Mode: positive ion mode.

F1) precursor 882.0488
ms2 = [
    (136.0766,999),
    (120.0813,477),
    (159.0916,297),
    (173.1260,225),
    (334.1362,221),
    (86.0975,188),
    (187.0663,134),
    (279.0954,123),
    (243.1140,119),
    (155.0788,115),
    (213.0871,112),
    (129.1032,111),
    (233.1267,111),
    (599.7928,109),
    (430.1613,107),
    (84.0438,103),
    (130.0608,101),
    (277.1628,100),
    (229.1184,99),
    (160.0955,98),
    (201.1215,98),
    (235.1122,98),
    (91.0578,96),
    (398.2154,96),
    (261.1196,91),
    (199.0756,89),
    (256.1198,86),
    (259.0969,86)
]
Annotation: Low-mass fragments fit 159.0916 C10H11N2+, 136.0766 C8H10NO+, 120.0813 C8H10N+. Commonly read as 159.0916 (tryptophan immonium), 136.0766 (tyrosine immonium), 120.0813 (phenylalanine immonium), though other structures fit. Observed at 5.2 min.

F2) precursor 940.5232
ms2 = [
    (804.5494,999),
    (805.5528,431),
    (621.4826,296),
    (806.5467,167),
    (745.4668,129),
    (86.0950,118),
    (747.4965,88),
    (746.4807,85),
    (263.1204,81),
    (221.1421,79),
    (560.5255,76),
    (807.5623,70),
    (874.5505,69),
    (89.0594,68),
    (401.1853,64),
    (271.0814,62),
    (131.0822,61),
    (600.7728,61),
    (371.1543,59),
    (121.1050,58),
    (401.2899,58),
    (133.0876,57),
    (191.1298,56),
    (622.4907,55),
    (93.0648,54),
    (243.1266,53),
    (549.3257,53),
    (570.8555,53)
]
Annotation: Low-mass fragments fit 131.0822 C5H11N2O2+, 89.0594 C4H9O2+. Observed at 10.2 min.

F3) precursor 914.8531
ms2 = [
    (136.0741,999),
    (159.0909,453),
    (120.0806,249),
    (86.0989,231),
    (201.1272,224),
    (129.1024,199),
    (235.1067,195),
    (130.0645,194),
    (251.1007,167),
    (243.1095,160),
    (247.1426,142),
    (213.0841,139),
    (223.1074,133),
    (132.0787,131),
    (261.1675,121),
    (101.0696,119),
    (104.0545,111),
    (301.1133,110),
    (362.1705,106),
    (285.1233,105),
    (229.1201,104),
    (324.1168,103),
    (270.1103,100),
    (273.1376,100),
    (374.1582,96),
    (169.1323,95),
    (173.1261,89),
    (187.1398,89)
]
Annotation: Low-mass fragments fit 129.1024 C6H13N2O+, 120.0806 C8H10N+. Commonly read as 120.0806 (phenylalanine immonium), though other structures fit. Observed at 5.1 min.

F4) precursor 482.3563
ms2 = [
    (104.1068,999,"C5H14NO+"),
    (184.0723,993),
    (124.9996,330,"C2H6O4P+"),
    (339.2889,148),
    (482.3594,136,"C24H53NO6P+ (precursor)"),
    (105.1107,135),
    (181.0283,96),
    (421.2043,71),
    (185.0740,61),
    (167.9822,59),
    (308.2967,55),
    (464.3517,49,"C24H51NO5P+ loss of H2O"),
    (240.1024,48),
    (480.3413,46),
    (387.0098,38),
    (261.1400,35),
    (421.1737,35),
    (186.9817,35),
    (209.0815,35),
    (87.1013,34),
    (287.1399,34),
    (97.1017,34),
    (145.0158,33),
    (182.0307,33),
    (98.9803,33),
    (86.0921,32),
    (93.0682,32),
    (201.1646,31)
]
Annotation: Likely the lipid LPC O-16:0 (C24H52NO6P, [M+H]+). Estimated probability 0.73. Observed at 6.8 min.

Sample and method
Organism or sample type: Mus musculus
Mass spectrometer: maXis 4G
Preparation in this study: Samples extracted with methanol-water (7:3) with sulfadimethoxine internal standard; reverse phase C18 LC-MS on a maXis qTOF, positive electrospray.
Material: esophagus
Treatment: vehicle
Extract: methanol-water (7:3)
Study: Bile acids gavage experiment
MassIVE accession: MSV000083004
